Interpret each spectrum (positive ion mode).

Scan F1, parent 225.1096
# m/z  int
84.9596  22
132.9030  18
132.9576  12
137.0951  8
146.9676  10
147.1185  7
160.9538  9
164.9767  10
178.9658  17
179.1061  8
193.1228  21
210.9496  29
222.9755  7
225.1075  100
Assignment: Reads as inorganic or metal-containing ion. RT 608 s.

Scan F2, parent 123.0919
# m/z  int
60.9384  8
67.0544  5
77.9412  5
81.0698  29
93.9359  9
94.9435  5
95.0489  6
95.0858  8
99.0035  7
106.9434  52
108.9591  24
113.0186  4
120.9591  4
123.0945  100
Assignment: Formula: undetermined. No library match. RT 582 s.

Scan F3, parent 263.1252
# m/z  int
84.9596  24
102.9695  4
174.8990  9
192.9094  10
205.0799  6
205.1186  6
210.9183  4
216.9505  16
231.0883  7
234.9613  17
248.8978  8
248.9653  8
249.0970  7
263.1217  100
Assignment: Reads as inorganic or metal-containing ion. RT 614 s.

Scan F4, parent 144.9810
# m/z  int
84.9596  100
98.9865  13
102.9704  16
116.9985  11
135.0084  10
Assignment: Reads as inorganic or metal-containing ion. RT 597 s.

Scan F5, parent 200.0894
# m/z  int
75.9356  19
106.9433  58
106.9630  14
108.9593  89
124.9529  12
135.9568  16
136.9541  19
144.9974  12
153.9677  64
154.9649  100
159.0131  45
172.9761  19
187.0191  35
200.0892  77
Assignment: Reads as inorganic or metal-containing ion. RT 623 s.

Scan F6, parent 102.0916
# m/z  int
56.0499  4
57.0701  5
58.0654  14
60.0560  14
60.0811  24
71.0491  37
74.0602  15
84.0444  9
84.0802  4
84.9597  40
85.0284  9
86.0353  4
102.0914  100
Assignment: The ion is C5H12NO+. RT 600 s.
Peak assignments: m/z 102.0914 precursor; m/z 84.0802 C5H10N+ loss of H2O; m/z 74.0602 C3H8NO+ loss of C2H4; m/z 71.0491 C4H7O+ loss of CH5N; m/z 60.0811 C3H10N+ loss of C2H2O; m/z 58.0654 C3H8N+ loss of C2H4O; m/z 57.0701 C4H9+ loss of CH3NO; m/z 56.0499 C3H6N+ loss of C2H6O

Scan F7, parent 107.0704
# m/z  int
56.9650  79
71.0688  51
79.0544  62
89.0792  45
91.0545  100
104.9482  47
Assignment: Best ion formula, uncertain: C4H11O3+. This spectrum alone may not be enough to confirm it. RT 599 s.

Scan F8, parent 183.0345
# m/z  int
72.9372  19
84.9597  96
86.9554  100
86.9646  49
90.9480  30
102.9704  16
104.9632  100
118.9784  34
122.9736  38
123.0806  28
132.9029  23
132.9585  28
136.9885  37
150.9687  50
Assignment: Reads as inorganic or metal-containing ion. RT 620 s.

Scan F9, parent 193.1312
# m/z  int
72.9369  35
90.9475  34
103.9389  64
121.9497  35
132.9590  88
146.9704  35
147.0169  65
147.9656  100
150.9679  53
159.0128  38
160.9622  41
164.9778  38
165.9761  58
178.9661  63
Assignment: Reads as inorganic or metal-containing ion. RT 622 s.

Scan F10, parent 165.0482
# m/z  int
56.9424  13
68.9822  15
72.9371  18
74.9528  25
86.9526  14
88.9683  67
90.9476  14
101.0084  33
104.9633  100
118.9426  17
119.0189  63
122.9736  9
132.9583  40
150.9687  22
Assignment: Reads as inorganic or metal-containing ion. RT 582 s.

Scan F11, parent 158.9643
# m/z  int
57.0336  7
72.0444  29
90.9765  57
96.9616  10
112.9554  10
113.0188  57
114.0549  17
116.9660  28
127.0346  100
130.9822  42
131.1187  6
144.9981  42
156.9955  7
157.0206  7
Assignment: Formula: undetermined. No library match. RT 594 s.

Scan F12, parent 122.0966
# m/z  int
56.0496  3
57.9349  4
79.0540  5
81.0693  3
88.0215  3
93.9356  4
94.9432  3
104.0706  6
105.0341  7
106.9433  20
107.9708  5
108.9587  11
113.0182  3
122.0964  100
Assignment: Best ion formula, uncertain: C8H12N+. This spectrum alone may not be enough to confirm it. RT 591 s.

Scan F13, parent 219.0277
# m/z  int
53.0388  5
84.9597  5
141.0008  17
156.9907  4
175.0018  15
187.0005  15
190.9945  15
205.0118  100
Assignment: Losses from the precursor: CH4O to 187.0005. Formula candidates: C5H8N4O4P+ (42% of fragment height). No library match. RT 602 s.

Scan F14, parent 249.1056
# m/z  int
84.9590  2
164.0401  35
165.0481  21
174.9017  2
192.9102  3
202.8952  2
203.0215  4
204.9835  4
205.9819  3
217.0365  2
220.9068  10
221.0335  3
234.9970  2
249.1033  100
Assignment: Formula candidates: C13H17N2OS+ (31% of fragment height). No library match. RT 619 s.

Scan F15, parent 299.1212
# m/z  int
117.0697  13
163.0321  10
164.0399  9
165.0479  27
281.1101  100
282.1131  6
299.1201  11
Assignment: Tentatively Cc1ccc2nc(SCC(C)(O)c3ccccc3)[nH]c2c1 (C17H18N2OS, [M+H]+). Class: Benzimidazoles. RT 579 s.
Candidates for C17H18N2OS [M+H]+, with the chance of each: Cc1ccc2nc(SCC(C)(O)c3ccccc3)[nH]c2c1, p=0.62; something else, p=0.38
Peak assignments: m/z 299.1201 precursor; m/z 281.1101 C17H17N2S+ loss of H2O; m/z 165.0479 C8H9N2S+ loss of C9H10O; m/z 163.0321 C8H7N2S+ loss of C9H12O; m/z 117.0697 C9H9+ loss of C8H10N2OS

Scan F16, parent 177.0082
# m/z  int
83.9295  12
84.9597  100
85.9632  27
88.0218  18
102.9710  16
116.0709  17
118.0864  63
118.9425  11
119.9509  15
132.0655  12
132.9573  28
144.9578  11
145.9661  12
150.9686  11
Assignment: Reads as inorganic or metal-containing ion. RT 598 s.

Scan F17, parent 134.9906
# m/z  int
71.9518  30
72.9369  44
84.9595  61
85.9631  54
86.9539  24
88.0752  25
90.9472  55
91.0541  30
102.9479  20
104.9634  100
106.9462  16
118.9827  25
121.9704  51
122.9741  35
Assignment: Reads as inorganic or metal-containing ion. RT 582 s.

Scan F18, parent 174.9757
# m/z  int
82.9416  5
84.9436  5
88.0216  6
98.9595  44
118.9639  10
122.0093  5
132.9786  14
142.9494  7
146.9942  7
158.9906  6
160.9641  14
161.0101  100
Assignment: Reads as inorganic or metal-containing ion. RT 607 s.

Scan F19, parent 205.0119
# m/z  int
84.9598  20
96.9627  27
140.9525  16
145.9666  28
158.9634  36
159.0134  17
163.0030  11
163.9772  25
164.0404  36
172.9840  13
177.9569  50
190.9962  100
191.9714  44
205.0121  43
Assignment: Reads as inorganic or metal-containing ion. RT 586 s.

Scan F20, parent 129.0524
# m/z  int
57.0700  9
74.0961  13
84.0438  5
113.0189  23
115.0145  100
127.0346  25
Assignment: Probably not a sample metabolite as such: magnesium adduct ion, MgC6H10Na+. RT 621 s.

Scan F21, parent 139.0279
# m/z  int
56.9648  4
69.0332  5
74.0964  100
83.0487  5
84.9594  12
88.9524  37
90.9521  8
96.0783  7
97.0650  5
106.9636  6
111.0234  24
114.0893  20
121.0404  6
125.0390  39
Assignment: Formula: undetermined. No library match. RT 596 s.

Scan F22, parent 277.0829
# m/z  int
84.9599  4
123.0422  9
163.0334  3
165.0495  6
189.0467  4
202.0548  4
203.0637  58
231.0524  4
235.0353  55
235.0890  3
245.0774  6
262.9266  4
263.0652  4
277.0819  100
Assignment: Losses from the precursor: C3H6 to 235.0353. Formula candidates: C14H17N2S2+ (36% of fragment height). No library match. RT 617 s.

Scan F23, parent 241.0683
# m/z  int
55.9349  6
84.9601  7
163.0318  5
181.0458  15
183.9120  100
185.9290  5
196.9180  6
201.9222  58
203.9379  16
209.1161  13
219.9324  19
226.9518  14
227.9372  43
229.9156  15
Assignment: The ion is C9H14NaO6+. Much of the strong signal is not assigned to this ion. RT 594 s.

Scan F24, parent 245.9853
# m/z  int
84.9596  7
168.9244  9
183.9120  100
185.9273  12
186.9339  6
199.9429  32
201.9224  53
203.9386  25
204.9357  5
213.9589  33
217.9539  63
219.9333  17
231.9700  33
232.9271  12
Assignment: Reads as inorganic or metal-containing ion. RT 608 s.

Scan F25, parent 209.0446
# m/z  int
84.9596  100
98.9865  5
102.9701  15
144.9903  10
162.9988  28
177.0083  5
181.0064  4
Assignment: Probably not a sample metabolite as such: calcium adduct ion, CaC5H12N3O2Na+. RT 580 s.

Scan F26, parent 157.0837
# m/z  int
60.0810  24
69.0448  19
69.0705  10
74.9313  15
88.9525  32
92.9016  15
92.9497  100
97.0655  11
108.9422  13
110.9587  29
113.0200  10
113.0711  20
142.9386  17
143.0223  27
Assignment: Best ion formula, uncertain: C6H14NaO3+. This spectrum alone may not be enough to confirm it. RT 592 s.

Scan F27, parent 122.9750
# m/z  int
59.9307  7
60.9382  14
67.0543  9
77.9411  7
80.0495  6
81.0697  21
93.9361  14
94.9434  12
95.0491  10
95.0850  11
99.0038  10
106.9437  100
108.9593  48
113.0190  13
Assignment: Reads as inorganic or metal-containing ion. This scan alone may not settle the call. RT 603 s.

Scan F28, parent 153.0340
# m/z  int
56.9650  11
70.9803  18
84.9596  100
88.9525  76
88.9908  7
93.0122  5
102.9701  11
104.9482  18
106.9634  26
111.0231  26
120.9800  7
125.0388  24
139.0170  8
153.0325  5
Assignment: Losses from the precursor: CO to 125.0388, C2H2O to 111.0231. Formula: undetermined. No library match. RT 596 s.

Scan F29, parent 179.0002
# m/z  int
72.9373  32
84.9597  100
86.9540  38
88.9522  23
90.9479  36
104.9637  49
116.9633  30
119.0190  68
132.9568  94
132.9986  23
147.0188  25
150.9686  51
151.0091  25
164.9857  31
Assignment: Reads as inorganic or metal-containing ion. RT 599 s.

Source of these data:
Species: Mus musculus
MS platform: Q Exactive HF
Run details: material: pancreatic islets
Title: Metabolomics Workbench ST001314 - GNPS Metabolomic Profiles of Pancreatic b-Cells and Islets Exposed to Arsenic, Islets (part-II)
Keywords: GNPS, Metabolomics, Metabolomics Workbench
